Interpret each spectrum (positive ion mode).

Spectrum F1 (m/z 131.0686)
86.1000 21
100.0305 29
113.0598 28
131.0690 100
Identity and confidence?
Composition C6H11O3+; not identified further. A better scan would help confirm this. It comes off at 0.9 min.

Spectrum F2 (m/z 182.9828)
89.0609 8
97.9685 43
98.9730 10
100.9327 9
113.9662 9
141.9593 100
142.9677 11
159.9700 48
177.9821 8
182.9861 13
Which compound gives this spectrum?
Likely inorganic or metal-containing ion. Estimated probability 0.80. It comes off at 0.8 min.

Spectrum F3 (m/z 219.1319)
128.1052 14 C7H14NO+ (C2H5NO3 lost)
132.1115 40
144.0007 7
173.1291 39 C8H17N2O2+ (CH2O2 lost)
176.1147 27
189.0428 16
201.2501 3
219.1339 100 C9H19N2O4+ precursor
What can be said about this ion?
Composition C9H19N2O4+; not identified further. Likely class: Carboxylic acids and derivatives. A better scan would help confirm this. Estimated probability 0.93. It comes off at 0.8 min.

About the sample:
Source: Homo sapiens
Acquired on: maXis
Preparation in this study: Skin swab extracts analysed by LC-MS/MS on a maXis qTOF instrument.
Material: skin swab extract
Title: skin swabs
